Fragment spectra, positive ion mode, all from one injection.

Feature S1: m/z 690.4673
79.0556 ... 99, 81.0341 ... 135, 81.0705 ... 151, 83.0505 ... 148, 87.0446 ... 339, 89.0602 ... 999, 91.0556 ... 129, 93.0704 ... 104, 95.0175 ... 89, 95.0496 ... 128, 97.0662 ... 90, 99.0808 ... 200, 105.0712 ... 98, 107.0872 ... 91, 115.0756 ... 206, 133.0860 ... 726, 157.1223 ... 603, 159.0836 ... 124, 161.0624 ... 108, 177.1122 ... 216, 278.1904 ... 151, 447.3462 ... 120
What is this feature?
Low-mass fragments fit 157.1223 C9H17O2+, 133.0860 C6H13O3+, 115.0756 C6H11O2+, 99.0808 C6H11O+, 95.0496 C6H7O+, 93.0704 C7H9+, 89.0602 C4H9O2+, 87.0446 C4H7O2+, 81.0705 C6H9+, 81.0341 C5H5O+. Commonly read as 133.0860 (polyethylene glycol unit), 89.0602 (polyethylene glycol unit), though other structures fit. Retention time: 233 s.

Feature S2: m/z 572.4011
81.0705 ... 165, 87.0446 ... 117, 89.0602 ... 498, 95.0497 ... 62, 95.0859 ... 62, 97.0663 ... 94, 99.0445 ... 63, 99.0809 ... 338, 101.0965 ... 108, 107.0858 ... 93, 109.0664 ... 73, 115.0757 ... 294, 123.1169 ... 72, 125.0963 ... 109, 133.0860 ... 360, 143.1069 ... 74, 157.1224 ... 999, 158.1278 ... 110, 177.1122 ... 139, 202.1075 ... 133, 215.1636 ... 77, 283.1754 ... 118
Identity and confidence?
Low-mass fragments fit 157.1224 C9H17O2+, 143.1069 C8H15O2+, 133.0860 C6H13O3+, 125.0963 C8H13O+, 123.1169 C9H15+, 115.0757 C6H11O2+, 107.0858 C8H11+, 101.0965 C6H13O+, 99.0809 C6H11O+, 99.0445 C5H7O2+, 95.0859 C7H11+, 95.0497 C6H7O+, 89.0602 C4H9O2+, 87.0446 C4H7O2+, 81.0705 C6H9+. Commonly read as 133.0860 (polyethylene glycol unit), 89.0602 (polyethylene glycol unit), though other structures fit. Retention time: 242 s.

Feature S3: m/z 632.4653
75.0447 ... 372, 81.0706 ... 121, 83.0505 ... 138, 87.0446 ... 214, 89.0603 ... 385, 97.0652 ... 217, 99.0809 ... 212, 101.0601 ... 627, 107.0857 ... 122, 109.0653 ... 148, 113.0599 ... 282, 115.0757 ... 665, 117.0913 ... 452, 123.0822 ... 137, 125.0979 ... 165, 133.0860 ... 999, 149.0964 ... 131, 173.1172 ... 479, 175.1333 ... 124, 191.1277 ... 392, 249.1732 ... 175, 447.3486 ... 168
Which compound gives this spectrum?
Ranked ion formulas (unconfirmed): C34H67NO7P+ (89% of fragment height). If right, neutral C34H66NO7P, [M+H]+. Assuming C34H67NO7P+: main product ions: 191.1277 C9H19O4+, 175.1333 C9H19O3+, 173.1172 C9H17O3+, 149.0964 C10H13O+, 117.0913 C6H13O2+, 115.0757 C6H11O2+, 113.0599 C6H9O2+, 109.0653 C7H9O+, 107.0857 C8H11+, 101.0601 C5H9O2+, 99.0809 C6H11O+, 97.0652 C6H9O+, 87.0446 C4H7O2+, 81.0706 C6H9+, 75.0447 C3H7O2+. Retention time: 235 s.

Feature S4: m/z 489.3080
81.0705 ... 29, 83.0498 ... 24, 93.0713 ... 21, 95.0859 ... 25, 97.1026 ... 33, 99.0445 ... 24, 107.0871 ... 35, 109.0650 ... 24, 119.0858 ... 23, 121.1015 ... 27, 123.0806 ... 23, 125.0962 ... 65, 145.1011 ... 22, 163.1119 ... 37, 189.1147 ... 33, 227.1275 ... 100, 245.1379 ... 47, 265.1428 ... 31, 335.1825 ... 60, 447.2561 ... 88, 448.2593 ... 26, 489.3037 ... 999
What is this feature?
Low-mass fragments fit 163.1119 C11H15O+, 145.1011 C11H13+, 125.0962 C8H13O+, 123.0806 C8H11O+, 121.1015 C9H13+, 119.0858 C9H11+, 109.0650 C7H9O+, 99.0445 C5H7O2+, 95.0859 C7H11+, 83.0498 C5H7O+, 81.0705 C6H9+. Retention time: 238 s.

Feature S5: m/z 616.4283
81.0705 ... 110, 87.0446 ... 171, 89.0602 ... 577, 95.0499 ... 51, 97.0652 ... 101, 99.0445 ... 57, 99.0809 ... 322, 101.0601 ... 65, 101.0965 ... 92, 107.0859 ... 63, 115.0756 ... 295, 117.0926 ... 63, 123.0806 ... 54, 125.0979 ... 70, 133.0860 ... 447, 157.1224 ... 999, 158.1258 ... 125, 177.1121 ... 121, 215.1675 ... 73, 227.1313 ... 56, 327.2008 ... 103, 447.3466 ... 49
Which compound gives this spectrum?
Low-mass fragments fit 157.1224 C9H17O2+, 133.0860 C6H13O3+, 123.0806 C8H11O+, 115.0756 C6H11O2+, 107.0859 C8H11+, 101.0965 C6H13O+, 101.0601 C5H9O2+, 99.0809 C6H11O+, 99.0445 C5H7O2+, 97.0652 C6H9O+, 89.0602 C4H9O2+, 87.0446 C4H7O2+, 81.0705 C6H9+. Commonly read as 133.0860 (polyethylene glycol unit), 89.0602 (polyethylene glycol unit), though other structures fit. Retention time: 243 s.

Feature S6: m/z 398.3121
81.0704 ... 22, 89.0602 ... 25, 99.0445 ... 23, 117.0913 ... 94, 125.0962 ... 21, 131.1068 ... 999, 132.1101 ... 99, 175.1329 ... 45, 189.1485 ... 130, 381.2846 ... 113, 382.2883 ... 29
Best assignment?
Low-mass fragments fit 131.1068 C7H15O2+, 117.0913 C6H13O2+. Retention time: 232 s.

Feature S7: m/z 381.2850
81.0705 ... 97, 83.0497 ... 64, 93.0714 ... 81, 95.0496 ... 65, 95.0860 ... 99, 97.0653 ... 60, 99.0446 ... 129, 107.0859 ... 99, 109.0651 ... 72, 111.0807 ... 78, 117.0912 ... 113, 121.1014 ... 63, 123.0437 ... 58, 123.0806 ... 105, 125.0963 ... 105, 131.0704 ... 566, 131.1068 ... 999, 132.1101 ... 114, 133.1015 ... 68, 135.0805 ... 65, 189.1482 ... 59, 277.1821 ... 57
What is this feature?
Ranked ion formulas (unconfirmed): C19H41O7+ (91% of fragment height). If right, neutral C19H40O7, [M+H]+. Assuming C19H41O7+: fragment formulas: 189.1482 C10H21O3+, 135.0805 C9H11O+, 133.1015 C10H13+, 131.1068 C7H15O2+, 131.0704 C6H11O3+, 125.0963 C8H13O+, 123.0806 C8H11O+, 123.0437 C7H7O2+, 121.1014 C9H13+, 117.0912 C6H13O2+, 111.0807 C7H11O+, 109.0651 C7H9O+, 107.0859 C8H11+, 99.0446 C5H7O2+, 97.0653 C6H9O+, 95.0860 C7H11+, 95.0496 C6H7O+, 83.0497 C5H7O+, 81.0705 C6H9+. Retention time: 232 s.

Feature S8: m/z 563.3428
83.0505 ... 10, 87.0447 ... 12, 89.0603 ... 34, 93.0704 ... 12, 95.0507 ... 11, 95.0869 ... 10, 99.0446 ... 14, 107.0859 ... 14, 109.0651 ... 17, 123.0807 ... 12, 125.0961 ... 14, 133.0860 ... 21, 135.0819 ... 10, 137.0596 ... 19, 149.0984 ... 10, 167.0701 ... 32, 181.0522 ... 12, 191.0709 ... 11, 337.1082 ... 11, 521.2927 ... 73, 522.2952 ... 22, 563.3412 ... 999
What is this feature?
Low-mass fragments fit 133.0860 C6H13O3+, 125.0961 C8H13O+, 123.0807 C8H11O+, 109.0651 C7H9O+, 107.0859 C8H11+, 99.0446 C5H7O2+, 93.0704 C7H9+, 89.0603 C4H9O2+, 87.0447 C4H7O2+. Commonly read as 133.0860 (polyethylene glycol unit), 89.0603 (polyethylene glycol unit), though other structures fit. Retention time: 225 s.

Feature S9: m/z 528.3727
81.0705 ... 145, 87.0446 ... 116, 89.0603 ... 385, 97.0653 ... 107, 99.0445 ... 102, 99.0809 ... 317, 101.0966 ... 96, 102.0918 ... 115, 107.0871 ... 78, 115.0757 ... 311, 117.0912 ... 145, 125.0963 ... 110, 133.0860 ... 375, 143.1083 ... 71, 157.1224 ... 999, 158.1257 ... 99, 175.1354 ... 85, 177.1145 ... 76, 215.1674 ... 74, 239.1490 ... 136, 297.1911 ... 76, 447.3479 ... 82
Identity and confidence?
Low-mass fragments fit 157.1224 C9H17O2+, 133.0860 C6H13O3+, 125.0963 C8H13O+, 117.0912 C6H13O2+, 115.0757 C6H11O2+, 102.0918 C5H12NO+, 101.0966 C6H13O+, 99.0809 C6H11O+, 99.0445 C5H7O2+, 97.0653 C6H9O+, 89.0603 C4H9O2+, 87.0446 C4H7O2+, 81.0705 C6H9+. Commonly read as 133.0860 (polyethylene glycol unit), 89.0603 (polyethylene glycol unit), though other structures fit. Ranked ion formulas (unconfirmed): C25H54NO10+ (89% of fragment height). Retention time: 240 s.

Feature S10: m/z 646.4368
79.0556 ... 78, 81.0349 ... 65, 81.0713 ... 142, 87.0446 ... 326 [C4H7O2+], 89.0603 ... 999 [C4H9O2+], 95.0498 ... 90 [C6H7O+], 97.0654 ... 114 [C6H9O+], 99.0808 ... 251 [C6H11O+], 101.0966 ... 85 [C6H13O+], 107.0861 ... 67 [C8H11+], 115.0756 ... 272 [C6H11O2+], 117.0913 ... 80 [C6H13O2+], 125.0962 ... 73 [C8H13O+], 131.0708 ... 68 [C6H11O3+], 133.0860 ... 681 [C6H13O3+], 137.0599 ... 73 [C8H9O2+], 157.1223 ... 727 [C9H17O2+], 158.1258 ... 79, 177.1123 ... 254 [C8H17O4+], 278.1898 ... 216 [C20H24N+], 415.2525 ... 101, 447.3482 ... 99
Best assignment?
Best ion formula, uncertain: C30H64NO13+. Confidence 0.68. Retention time: 228 s.

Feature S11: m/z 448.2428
81.0704 ... 21, 97.1017 ... 22, 99.0444 ... 32, 106.0655 ... 153 [C7H8N+], 107.0858 ... 24, 123.0806 ... 21, 125.0963 ... 42 [C8H13O+], 132.0445 ... 110 [C8H6NO+], 135.0804 ... 21, 143.1179 ... 29, 149.0962 ... 21, 150.0550 ... 999 [C8H8NO2+], 151.0584 ... 95, 189.1121 ... 25, 227.1268 ... 29, 243.1131 ... 28, 245.1378 ... 25, 269.0918 ... 47, 287.1022 ... 61 [C15H15N2O4+], 305.1128 ... 148 [C15H17N2O5+], 306.1163 ... 28, 333.1678 ... 38
What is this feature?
Best ion formula, uncertain: C23H34N3O6+. Confidence 0.62. Retention time: 236 s.
Candidates for C23H30N2O6 [M+NH4]+, with the chance of each: 0.14 O=C(Nc1ccc(Cc2ccc(NC(=O)OCCCCO)cc2)cc1)OCCCCO; 0.86 none of these

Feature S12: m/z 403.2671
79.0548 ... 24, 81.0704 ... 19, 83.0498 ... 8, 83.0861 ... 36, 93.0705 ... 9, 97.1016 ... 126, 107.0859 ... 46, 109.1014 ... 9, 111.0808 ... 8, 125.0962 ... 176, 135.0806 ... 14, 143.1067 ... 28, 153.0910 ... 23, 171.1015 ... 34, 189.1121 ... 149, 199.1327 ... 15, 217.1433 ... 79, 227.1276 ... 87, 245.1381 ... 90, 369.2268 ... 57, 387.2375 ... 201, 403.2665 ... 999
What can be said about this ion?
Low-mass fragments fit 171.1015 C9H15O3+, 143.1067 C8H15O2+, 135.0806 C9H11O+, 125.0962 C8H13O+, 107.0859 C8H11+, 97.1016 C7H13+, 83.0861 C6H11+, 81.0704 C6H9+, 79.0548 C6H7+. Retention time: 233 s.

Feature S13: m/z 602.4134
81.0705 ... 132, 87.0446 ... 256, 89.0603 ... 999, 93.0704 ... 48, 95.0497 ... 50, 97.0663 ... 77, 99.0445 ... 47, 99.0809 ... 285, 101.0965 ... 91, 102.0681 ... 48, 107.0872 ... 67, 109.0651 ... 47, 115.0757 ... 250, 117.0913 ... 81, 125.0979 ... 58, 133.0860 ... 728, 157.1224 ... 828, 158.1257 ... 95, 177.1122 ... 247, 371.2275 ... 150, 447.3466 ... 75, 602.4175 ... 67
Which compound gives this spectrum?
Low-mass fragments fit 157.1224 C9H17O2+, 133.0860 C6H13O3+, 117.0913 C6H13O2+, 115.0757 C6H11O2+, 101.0965 C6H13O+, 99.0809 C6H11O+, 89.0603 C4H9O2+, 87.0446 C4H7O2+, 81.0705 C6H9+. Commonly read as 133.0860 (polyethylene glycol unit), 89.0603 (polyethylene glycol unit), though other structures fit. Retention time: 227 s.

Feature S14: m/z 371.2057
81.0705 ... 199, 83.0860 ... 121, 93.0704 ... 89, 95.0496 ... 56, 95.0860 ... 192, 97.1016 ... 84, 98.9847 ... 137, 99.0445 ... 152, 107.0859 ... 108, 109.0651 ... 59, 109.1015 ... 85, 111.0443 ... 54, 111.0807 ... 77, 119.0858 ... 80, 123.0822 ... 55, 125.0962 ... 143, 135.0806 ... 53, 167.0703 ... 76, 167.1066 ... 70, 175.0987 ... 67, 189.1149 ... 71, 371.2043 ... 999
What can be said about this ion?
Low-mass fragments fit 135.0806 C9H11O+, 125.0962 C8H13O+, 119.0858 C9H11+, 111.0807 C7H11O+, 111.0443 C6H7O2+, 109.1015 C8H13+, 109.0651 C7H9O+, 107.0859 C8H11+, 99.0445 C5H7O2+, 97.1016 C7H13+, 95.0860 C7H11+, 95.0496 C6H7O+, 93.0704 C7H9+, 83.0860 C6H11+, 81.0705 C6H9+. Retention time: 228 s.

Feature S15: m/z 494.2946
83.0506 ... 196, 85.0653 ... 133 [C5H9O+], 89.0612 ... 160, 95.0860 ... 157 [C7H11+], 99.0456 ... 172, 101.0602 ... 394 [C5H9O2+], 107.0872 ... 208, 109.0652 ... 155 [C7H9O+], 111.0444 ... 905 [C6H7O2+], 123.0822 ... 190, 125.0979 ... 348, 129.0548 ... 913 [C6H9O3+], 147.0652 ... 415 [C6H11O4+], 169.0862 ... 228 [C9H13O3+], 183.1015 ... 316 [C10H15O3+], 187.0965 ... 391 [C9H15O4+], 201.1121 ... 888 [C10H17O4+], 259.1585 ... 250, 387.2012 ... 999, 388.2046 ... 250, 459.2591 ... 440 [C23H39O9+ (H2O + NH3 lost)], 460.2632 ... 171
What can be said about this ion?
Ion C23H44NO10+, likely [M+NH4]+ of C23H40O10; structure open. Confidence 0.94. Retention time: 239 s.

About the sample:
Species named by the depositors: Bike
MS platform: Q Exactive
Preparation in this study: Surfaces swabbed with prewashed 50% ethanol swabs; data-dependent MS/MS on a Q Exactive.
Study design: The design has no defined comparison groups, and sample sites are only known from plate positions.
Run details: setting: bike and helmet surfaces; material: swab of bike, helmet or lock surface; extract: 50% ethanol swab
Title: Wide MS Course Human Habitat Group 1
